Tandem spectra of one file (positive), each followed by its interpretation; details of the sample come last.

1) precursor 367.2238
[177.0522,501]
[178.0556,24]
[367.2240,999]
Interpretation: Best ion formula, uncertain: C22H32NaO3+. Likely class: Prenol lipids. RT 428 s.
Ranked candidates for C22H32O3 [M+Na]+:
- Tricycloalternarene 4a, COC1CCC(=O)C2=C1OC1(C)CC=C(C(C)CCC=C(C)C)C1C2: 0.19
- Tricycloalternarene 4b, COC1CCC2=C(CC3C(C(C)CCC=C(C)C)=CCC3(C)O2)C1=O: 0.16
- other: 0.65
Peaks:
- m/z 177.0522 C8H10NaO3+ (C14H22 lost)
- m/z 367.2240 C22H32NaO3+ (precursor)

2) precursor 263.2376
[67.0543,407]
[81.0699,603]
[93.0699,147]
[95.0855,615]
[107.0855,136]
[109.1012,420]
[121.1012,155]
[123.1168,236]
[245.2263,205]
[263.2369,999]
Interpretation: Ion formula C18H31O+; adduct and structure open. Likely class: Fatty Acyls. RT 430 s.
Peaks:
- m/z 67.0543 C5H7+ (C13H24O lost)
- m/z 81.0699 C6H9+ (C12H22O lost)
- m/z 93.0699 C7H9+ (C11H22O lost)
- m/z 95.0855 C7H11+ (C11H20O lost)
- m/z 107.0855 C8H11+ (C10H20O lost)
- m/z 109.1012 C8H13+ (C10H18O lost)
- m/z 121.1012 C9H13+ (C9H18O lost)
- m/z 123.1168 C9H15+ (C9H16O lost)
- m/z 245.2263 C18H29+ (H2O lost)
- m/z 263.2369 C18H31O+ (precursor)

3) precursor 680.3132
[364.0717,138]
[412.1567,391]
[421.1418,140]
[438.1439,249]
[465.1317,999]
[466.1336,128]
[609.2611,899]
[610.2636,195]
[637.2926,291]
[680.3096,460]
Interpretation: Not annotated. RT 430 s.

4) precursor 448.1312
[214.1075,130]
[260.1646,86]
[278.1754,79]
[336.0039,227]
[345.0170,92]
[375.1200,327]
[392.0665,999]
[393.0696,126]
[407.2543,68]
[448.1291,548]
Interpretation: Not annotated. RT 432 s.

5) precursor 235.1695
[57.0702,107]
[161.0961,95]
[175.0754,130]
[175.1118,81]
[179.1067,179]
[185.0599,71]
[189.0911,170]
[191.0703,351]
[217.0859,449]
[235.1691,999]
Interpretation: C15H23O2+; most likely C15H22O2 as [M+H]+. No structure assigned. RT 434 s.

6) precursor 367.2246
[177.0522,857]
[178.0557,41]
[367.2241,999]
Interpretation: Best ion formula, uncertain: C22H32NaO3+. Likely class: Prenol lipids. RT 440 s.
Ranked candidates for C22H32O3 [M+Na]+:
- Tricycloalternarene 4a, COC1CCC(=O)C2=C1OC1(C)CC=C(C(C)CCC=C(C)C)C1C2: 0.19
- Tricycloalternarene 4b, COC1CCC2=C(CC3C(C(C)CCC=C(C)C)=CCC3(C)O2)C1=O: 0.16
- other: 0.65
Peaks:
- m/z 177.0522 C8H10NaO3+ (C14H22 lost)
- m/z 367.2241 C22H32NaO3+ (precursor)

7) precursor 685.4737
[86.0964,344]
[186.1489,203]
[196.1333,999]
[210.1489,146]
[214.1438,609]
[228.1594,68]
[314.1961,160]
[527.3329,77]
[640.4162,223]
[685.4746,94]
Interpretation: [M+NH4]+ of C35H61N3O9; a weak lead is Enniatin I, CCC(C)C1OC(=O)C(C(C)C)N(C)C(=O)C(C(C)C)OC(=O)C(C(C)C)N(C)C(=O)C(C(C)CC)OC(=O)C(C(C)C)N(C)C1=O or something close to it. Likely class: Peptidomimetics. RT 443 s.
Peaks:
- m/z 86.0964 C5H12N+
- m/z 186.1489 C10H20NO2+
- m/z 196.1333 C11H18NO2+
- m/z 210.1489 C12H20NO2+
- m/z 214.1438 C11H20NO3+
- m/z 228.1594 C12H22NO3+
- m/z 314.1961 C16H28NO5+
- m/z 527.3329 C27H47N2O8+ (C8H18N2O lost)
- m/z 640.4162 C33H58N3O9+ (C2H7N lost)
- m/z 685.4746 C35H65N4O9+ (precursor)

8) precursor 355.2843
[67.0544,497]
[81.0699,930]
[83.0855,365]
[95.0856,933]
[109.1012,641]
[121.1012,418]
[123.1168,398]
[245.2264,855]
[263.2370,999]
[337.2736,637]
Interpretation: C21H39O4+; most likely C21H38O4 as [M+H]+. No structure assigned. RT 450 s.
Peaks:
- m/z 67.0544 C5H7+
- m/z 81.0699 C6H9+
- m/z 83.0855 C6H11+
- m/z 95.0856 C7H11+
- m/z 109.1012 C8H13+
- m/z 121.1012 C9H13+
- m/z 123.1168 C9H15+
- m/z 245.2264 C18H29+ (C3H10O4 lost)
- m/z 263.2370 C18H31O+ (C3H8O3 lost)
- m/z 337.2736 C21H37O3+ (H2O lost)

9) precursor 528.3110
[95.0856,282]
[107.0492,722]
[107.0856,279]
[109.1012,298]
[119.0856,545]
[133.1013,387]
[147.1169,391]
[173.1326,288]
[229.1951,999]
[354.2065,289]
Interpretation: Best ion formula, uncertain: C34H42NO4+. RT 450 s.
Ranked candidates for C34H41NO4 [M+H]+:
- C=CC(C)=CC1(C)C=C(C)C2C3CC(C)CC(C)C3C3Oc4ccc(cc4)CC4C(=O)NC(=O)C4C(=O)C1C32: 0.15
- C=CC(C)=CC1(C)C=C(C)C2C3CC(C)CC(C)C3C3Oc4ccc(cc4)CC4(O)C=C(C(=O)N4)C(=O)C1C32: 0.10
- Phomapyrrolidone B, CC1=CC2(C)C(=C(C)C3C4CC(C)CC(C)C4C4Oc5ccc(cc5)CC5C(O)=NC(=O)C5C(=O)C2C43)C1C: 0.08
- CC1=CC2(C)C(=C(C)C3C4CC(C)CC(C)C4C4Oc5ccc(cc5)CC5(O)C=C(C(=O)C2C43)C(O)=N5)C1C: 0.03
- other: 0.64
Peaks:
- m/z 95.0856 C7H11+
- m/z 107.0492 C7H7O+
- m/z 107.0856 C8H11+
- m/z 109.1012 C8H13+
- m/z 119.0856 C9H11+
- m/z 133.1013 C10H13+
- m/z 147.1169 C11H15+
- m/z 173.1326 C13H17+
- m/z 229.1951 C17H25+
- m/z 354.2065 C22H28NO3+ (C12H14O lost)

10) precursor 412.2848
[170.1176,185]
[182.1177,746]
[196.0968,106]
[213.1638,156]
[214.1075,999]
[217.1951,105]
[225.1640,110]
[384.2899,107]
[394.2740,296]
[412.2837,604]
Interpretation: Ion formula C26H38NO3+; adduct and structure open. Likely class: Prenol lipids. RT 460 s.
Peaks:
- m/z 170.1176 C9H16NO2+
- m/z 182.1177 C10H16NO2+
- m/z 196.0968 C10H14NO3+
- m/z 213.1638 C16H21+ (C10H17NO3 lost)
- m/z 217.1951 C16H25+ (C10H13NO3 lost)
- m/z 225.1640 C17H21+ (C9H17NO3 lost)
- m/z 384.2899 C25H38NO2+ (CO lost)
- m/z 394.2740 C26H36NO2+ (H2O lost)
- m/z 412.2837 C26H38NO3+ (precursor)

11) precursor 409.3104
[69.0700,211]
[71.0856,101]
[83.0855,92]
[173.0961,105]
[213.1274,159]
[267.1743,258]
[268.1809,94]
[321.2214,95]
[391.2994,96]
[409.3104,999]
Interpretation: Ion formula C28H41O2+; adduct and structure open. This scan alone may not settle the call. RT 465 s.
Peaks:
- m/z 69.0700 C5H9+
- m/z 71.0856 C5H11+
- m/z 83.0855 C6H11+
- m/z 173.0961 C12H13O+
- m/z 213.1274 C15H17O+ (C13H24O lost)
- m/z 267.1743 C19H23O+ (C9H18O lost)
- m/z 321.2214 C23H29O+ (C5H12O lost)
- m/z 391.2994 C28H39O+ (H2O lost)
- m/z 409.3104 C28H41O2+ (precursor)

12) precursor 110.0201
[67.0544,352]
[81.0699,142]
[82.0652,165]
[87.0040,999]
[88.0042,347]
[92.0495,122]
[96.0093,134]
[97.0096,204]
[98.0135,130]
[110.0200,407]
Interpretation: Reads as magnesium adduct ion (MgC2H4N3O+). This scan alone may not settle the call. RT 469 s.

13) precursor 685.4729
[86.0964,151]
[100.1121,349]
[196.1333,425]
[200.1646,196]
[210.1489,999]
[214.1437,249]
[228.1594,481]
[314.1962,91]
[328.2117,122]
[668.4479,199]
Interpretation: C35H65N4O9+; most likely C35H61N3O9 as [M+NH4]+. No structure assigned. Likely class: Peptidomimetics. RT 470 s.
Ranked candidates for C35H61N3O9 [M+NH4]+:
- Enniatin A1, CCC(C)C1C(=O)OC(C(C)C)C(=O)N(C)C(C(C)CC)C(=O)OC(C(C)C)C(=O)N(C)C(C(C)C)C(=O)OC(C(C)C)C(=O)N1C: 0.10
- CCC(C)C1C(=O)OC(C(C)C)C(=O)N(C)C(CC(C)C)C(=O)OC(C(C)C)C(=O)N(C)C(C(C)C)C(=O)OC(C(C)C)C(=O)N1C: 0.03
- other: 0.87
Peaks:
- m/z 86.0964 C5H12N+
- m/z 100.1121 C6H14N+
- m/z 196.1333 C11H18NO2+
- m/z 200.1646 C11H22NO2+
- m/z 210.1489 C12H20NO2+
- m/z 214.1437 C11H20NO3+
- m/z 228.1594 C12H22NO3+
- m/z 314.1962 C16H28NO5+
- m/z 328.2117 C17H30NO5+
- m/z 668.4479 C35H62N3O9+ (NH3 lost)

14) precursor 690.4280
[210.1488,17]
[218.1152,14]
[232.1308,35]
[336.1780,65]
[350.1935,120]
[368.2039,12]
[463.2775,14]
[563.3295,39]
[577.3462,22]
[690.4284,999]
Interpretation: C35H61N3NaO9+; most likely C35H61N3O9 as [M+Na]+. No structure assigned. Likely class: Peptidomimetics. RT 470 s.
Ranked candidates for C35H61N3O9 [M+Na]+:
- Enniatin A1, CCC(C)C1C(=O)OC(C(C)C)C(=O)N(C)C(C(C)CC)C(=O)OC(C(C)C)C(=O)N(C)C(C(C)C)C(=O)OC(C(C)C)C(=O)N1C: 0.33
- CCC(C)C1OC(=O)C(C(C)C)N(C)C(=O)C(C(C)C)OC(=O)C(CC(C)C)N(C)C(=O)C(C(C)C)OC(=O)C(C(C)C)N(C)C1=O: 0.08
- CCC(C)C1C(=O)OC(C(C)C)C(=O)N(C)C(CC(C)C)C(=O)OC(C(C)C)C(=O)N(C)C(C(C)C)C(=O)OC(C(C)C)C(=O)N1C: 0.06
- Enniatin E, CCC(C)C1C(=O)OC(C(C)C)C(=O)N(C)C(C(C)C)C(=O)OC(C(C)C)C(=O)N(C)C(CC(C)C)C(=O)OC(C(C)C)C(=O)N1C: 0.05
- other: 0.48
Peaks:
- m/z 210.1488 C12H20NO2+
- m/z 218.1152 C11H17NNaO2+
- m/z 232.1308 C12H19NNaO2+
- m/z 336.1780 C16H27NNaO5+
- m/z 463.2775 C23H40N2NaO6+
- m/z 563.3295 C28H48N2NaO8+ (C7H13NO lost)
- m/z 577.3462 C29H50N2NaO8+ (C6H11NO lost)
- m/z 690.4284 C35H61N3NaO9+ (precursor)

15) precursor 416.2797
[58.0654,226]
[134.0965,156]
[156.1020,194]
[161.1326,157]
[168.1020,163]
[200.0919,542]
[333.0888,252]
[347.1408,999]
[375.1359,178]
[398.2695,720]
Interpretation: C25H38NO4+; most likely C25H37NO4 as [M+H]+. No structure assigned. RT 471 s.
Ranked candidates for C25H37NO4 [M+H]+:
- CC1CC(C)C2C(C=CC(C3(C)OC3C)C2C(=O)C2=C(O)C(C(C)C)N(C)C2=O)C1: 0.26
- other: 0.74
Peaks:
- m/z 58.0654 C3H8N+
- m/z 134.0965 C9H12N+
- m/z 156.1020 C8H14NO2+
- m/z 161.1326 C12H17+
- m/z 168.1020 C9H14NO2+
- m/z 200.0919 C9H14NO4+
- m/z 398.2695 C25H36NO3+ (H2O lost)

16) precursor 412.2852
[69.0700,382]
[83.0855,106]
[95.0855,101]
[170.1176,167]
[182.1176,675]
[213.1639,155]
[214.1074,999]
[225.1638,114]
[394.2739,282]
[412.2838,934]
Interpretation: Ion formula C26H38NO3+; adduct and structure open. Likely class: Prenol lipids. RT 472 s.
Peaks:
- m/z 69.0700 C5H9+
- m/z 83.0855 C6H11+
- m/z 95.0855 C7H11+
- m/z 170.1176 C9H16NO2+
- m/z 182.1176 C10H16NO2+
- m/z 213.1639 C16H21+ (C10H17NO3 lost)
- m/z 225.1638 C17H21+ (C9H17NO3 lost)
- m/z 394.2739 C26H36NO2+ (H2O lost)
- m/z 412.2838 C26H38NO3+ (precursor)

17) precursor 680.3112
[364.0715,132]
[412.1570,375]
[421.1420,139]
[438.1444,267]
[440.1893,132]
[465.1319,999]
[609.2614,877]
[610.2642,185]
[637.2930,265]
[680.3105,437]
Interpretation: Not annotated. RT 474 s.

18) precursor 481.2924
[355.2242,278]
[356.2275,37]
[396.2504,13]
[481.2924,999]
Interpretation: C28H42NaO5+; most likely C28H42O5 as [M+Na]+. No structure assigned. Likely class: Prenol lipids. RT 476 s.
Ranked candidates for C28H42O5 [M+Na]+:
- Chaxine B, CC(C)C(C)C=CC(C)C1CCC2C(=CC(=O)OC3(C)CCC(O)CC3=O)C(=O)CCC21C: 0.30
- CC(C)C(C)C=CC(C)C1CCC2C(=CC(=O)OC3CCC(C)(O)C(=O)C3)C(=O)CCC21C: 0.05
- other: 0.65
Peaks:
- m/z 355.2242 C21H32NaO3+ (C7H10O2 lost)
- m/z 481.2924 C28H42NaO5+ (precursor)

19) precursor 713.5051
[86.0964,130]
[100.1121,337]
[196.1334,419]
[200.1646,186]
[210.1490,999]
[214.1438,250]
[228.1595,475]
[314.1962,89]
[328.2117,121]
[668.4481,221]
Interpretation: Neutral losses: C2H7N to 668.4481. By mass alone: 100.1121 C6H14N+, 86.0964 C5H12N+. Formula candidates: C37H69N4O9+ (score 0.29, explains 89%). RT 476 s.

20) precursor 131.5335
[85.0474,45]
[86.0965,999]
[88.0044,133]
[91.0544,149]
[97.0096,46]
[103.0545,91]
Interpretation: Unassigned. RT 477 s.

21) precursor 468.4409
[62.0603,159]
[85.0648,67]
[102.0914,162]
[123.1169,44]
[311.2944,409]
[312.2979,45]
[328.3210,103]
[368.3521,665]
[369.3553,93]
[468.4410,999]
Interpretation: [M+H]+ of C29H57NO3; probably CCCCCCCCCCCCCCCCCC(=O)OCCN1C(C)(C)CC(O)CC1(C)C or a near isomer. Likely class: Fatty Acyls. RT 480 s.
Ranked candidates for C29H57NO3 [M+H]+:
- CCCCCCCCCCCCCCCCCC(=O)OCCN1C(C)(C)CC(O)CC1(C)C: 0.71
- other: 0.29
Peaks:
- m/z 62.0603 C2H8NO+
- m/z 85.0648 C5H9O+
- m/z 102.0914 C5H12NO+
- m/z 123.1169 C9H15+
- m/z 311.2944 C20H39O2+ (C9H19NO lost)
- m/z 328.3210 C20H42NO2+ (C9H16O lost)
- m/z 368.3521 C23H46NO2+ (C6H12O lost)
- m/z 468.4410 C29H58NO3+ (precursor)

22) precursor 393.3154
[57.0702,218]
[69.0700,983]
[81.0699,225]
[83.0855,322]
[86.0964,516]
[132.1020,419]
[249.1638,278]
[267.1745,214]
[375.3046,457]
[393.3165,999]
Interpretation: Neutral losses: H2O to 375.3046. By mass alone: 132.1020 C6H14NO2+, 86.0964 C5H12N+, 83.0855 C6H11+, 81.0699 C6H9+, 69.0700 C5H9+, 57.0702 C4H9+. Commonly read as 86.0964 (leucine or isoleucine immonium), though other structures fit. RT 485 s.

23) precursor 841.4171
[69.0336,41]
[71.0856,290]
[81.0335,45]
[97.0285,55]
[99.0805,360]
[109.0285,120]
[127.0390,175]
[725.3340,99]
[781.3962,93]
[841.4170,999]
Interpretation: Best ion formula, uncertain: C40H66NaO17+. RT 485 s.
Peaks:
- m/z 69.0336 C4H5O+
- m/z 71.0856 C5H11+
- m/z 81.0335 C5H5O+
- m/z 97.0285 C5H5O2+
- m/z 99.0805 C6H11O+
- m/z 109.0285 C6H5O2+
- m/z 127.0390 C6H7O3+
- m/z 725.3340 C34H54NaO15+ (C6H12O2 lost)
- m/z 781.3962 C38H62NaO15+ (C2H4O2 lost)
- m/z 841.4170 C40H66NaO17+ (precursor)

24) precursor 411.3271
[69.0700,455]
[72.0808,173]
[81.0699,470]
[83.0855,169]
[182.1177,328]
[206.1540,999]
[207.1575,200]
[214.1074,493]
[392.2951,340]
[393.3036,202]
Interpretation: Best ion formula, uncertain: C28H43O2+. This scan alone may not settle the call. RT 486 s.

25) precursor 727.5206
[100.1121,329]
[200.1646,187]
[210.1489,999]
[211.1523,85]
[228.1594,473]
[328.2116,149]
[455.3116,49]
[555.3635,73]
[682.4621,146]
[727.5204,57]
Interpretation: Best ion formula, uncertain: C38H71N4O9+. RT 489 s.
Peaks:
- m/z 100.1121 C6H14N+
- m/z 200.1646 C11H22NO2+
- m/z 210.1489 C12H20NO2+
- m/z 228.1594 C12H22NO3+
- m/z 328.2116 C17H30NO5+
- m/z 455.3116 C24H43N2O6+
- m/z 555.3635 C29H51N2O8+ (C9H20N2O lost)
- m/z 682.4621 C36H64N3O9+ (C2H7N lost)
- m/z 727.5204 C38H71N4O9+ (precursor)

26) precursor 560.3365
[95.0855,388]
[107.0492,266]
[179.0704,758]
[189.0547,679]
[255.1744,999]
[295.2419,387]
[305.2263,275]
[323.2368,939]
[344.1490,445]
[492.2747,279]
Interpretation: Best ion formula, uncertain: C35H46NO5+. This scan alone may not settle the call. RT 489 s.
Peaks:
- m/z 95.0855 C7H11+
- m/z 107.0492 C7H7O+
- m/z 179.0704 C10H11O3+
- m/z 189.0547 C11H9O3+
- m/z 255.1744 C18H23O+
- m/z 295.2419 C22H31+
- m/z 305.2263 C23H29+
- m/z 323.2368 C23H31O+
- m/z 344.1490 C19H22NO5+
- m/z 492.2747 C30H38NO5+ (C5H8 lost)

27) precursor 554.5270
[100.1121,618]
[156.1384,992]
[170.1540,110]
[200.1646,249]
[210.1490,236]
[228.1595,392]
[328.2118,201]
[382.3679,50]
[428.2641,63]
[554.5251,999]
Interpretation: Formula candidates: C33H68N3O3+ (score 0.55, explains 83%). Top candidate: [M+H]+ of C33H67N3O3. Assuming C33H68N3O3+: fragments: 382.3679 C24H48NO2+, 228.1595 C12H22NO3+, 210.1490 C12H20NO2+, 200.1646 C11H22NO2+, 170.1540 C10H20NO+, 156.1384 C9H18NO+, 100.1121 C6H14N+. RT 491 s.

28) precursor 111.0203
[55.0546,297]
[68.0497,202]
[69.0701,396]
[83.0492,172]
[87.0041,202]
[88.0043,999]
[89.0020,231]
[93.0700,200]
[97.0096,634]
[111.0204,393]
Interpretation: No confident match or formula. RT 491 s.

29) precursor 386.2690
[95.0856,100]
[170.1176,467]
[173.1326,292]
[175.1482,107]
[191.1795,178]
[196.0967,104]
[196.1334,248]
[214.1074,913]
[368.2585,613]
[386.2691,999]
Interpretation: C24H36NO3+; most likely C24H35NO3 as [M+H]+. No structure assigned. RT 492 s.
Peaks:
- m/z 95.0856 C7H11+
- m/z 170.1176 C9H16NO2+
- m/z 173.1326 C13H17+
- m/z 175.1482 C13H19+
- m/z 191.1795 C14H23+ (C10H13NO3 lost)
- m/z 196.0967 C10H14NO3+ (C14H22 lost)
- m/z 196.1334 C11H18NO2+ (C13H18O lost)
- m/z 368.2585 C24H34NO2+ (H2O lost)
- m/z 386.2691 C24H36NO3+ (precursor)

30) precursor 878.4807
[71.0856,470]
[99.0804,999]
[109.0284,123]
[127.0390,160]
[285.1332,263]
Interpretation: By mass alone: 127.0390 C6H7O3+, 109.0284 C6H5O2+, 99.0804 C6H11O+, 71.0856 C5H11+. RT 494 s.

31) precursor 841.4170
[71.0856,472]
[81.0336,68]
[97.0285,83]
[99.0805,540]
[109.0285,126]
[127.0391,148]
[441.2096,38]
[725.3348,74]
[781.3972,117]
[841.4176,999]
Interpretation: Best ion formula, uncertain: C40H66NaO17+. RT 496 s.
Peaks:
- m/z 71.0856 C5H11+
- m/z 81.0336 C5H5O+
- m/z 97.0285 C5H5O2+
- m/z 99.0805 C6H11O+
- m/z 109.0285 C6H5O2+
- m/z 127.0391 C6H7O3+
- m/z 441.2096 C20H34NaO9+
- m/z 725.3348 C34H54NaO15+ (C6H12O2 lost)
- m/z 781.3972 C38H62NaO15+ (C2H4O2 lost)
- m/z 841.4176 C40H66NaO17+ (precursor)

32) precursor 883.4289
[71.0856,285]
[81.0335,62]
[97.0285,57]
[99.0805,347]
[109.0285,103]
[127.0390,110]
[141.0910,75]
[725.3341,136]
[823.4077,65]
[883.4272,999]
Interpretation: C42H68NaO18+; most likely C42H68O18 as [M+Na]+. No structure assigned. This scan alone may not settle the call. RT 496 s.
Peaks:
- m/z 71.0856 C5H11+
- m/z 81.0335 C5H5O+
- m/z 97.0285 C5H5O2+
- m/z 99.0805 C6H11O+
- m/z 109.0285 C6H5O2+
- m/z 127.0390 C6H7O3+
- m/z 141.0910 C8H13O2+
- m/z 725.3341 C34H54NaO15+ (C8H14O3 lost)
- m/z 823.4077 C40H64NaO16+ (C2H4O2 lost)
- m/z 883.4272 C42H68NaO18+ (precursor)

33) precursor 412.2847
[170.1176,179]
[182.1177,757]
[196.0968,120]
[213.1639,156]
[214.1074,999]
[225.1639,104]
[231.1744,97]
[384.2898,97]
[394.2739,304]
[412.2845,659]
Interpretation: Ion formula C26H38NO3+; adduct and structure open. Likely class: Prenol lipids. RT 497 s.
Peaks:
- m/z 170.1176 C9H16NO2+
- m/z 182.1177 C10H16NO2+
- m/z 196.0968 C10H14NO3+
- m/z 213.1639 C16H21+ (C10H17NO3 lost)
- m/z 225.1639 C17H21+ (C9H17NO3 lost)
- m/z 231.1744 C16H23O+ (C10H15NO2 lost)
- m/z 384.2898 C25H38NO2+ (CO lost)
- m/z 394.2739 C26H36NO2+ (H2O lost)
- m/z 412.2845 C26H38NO3+ (precursor)

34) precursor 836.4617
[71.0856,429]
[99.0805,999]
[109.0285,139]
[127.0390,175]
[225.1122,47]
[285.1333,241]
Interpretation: By mass alone: 127.0390 C6H7O3+, 109.0285 C6H5O2+, 99.0805 C6H11O+, 71.0856 C5H11+. RT 498 s.

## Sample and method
Mass spectrometer: Q Exactive
Sample: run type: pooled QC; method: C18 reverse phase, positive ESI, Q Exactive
Project: Chemical and Genetic Fungal Diversity
MassIVE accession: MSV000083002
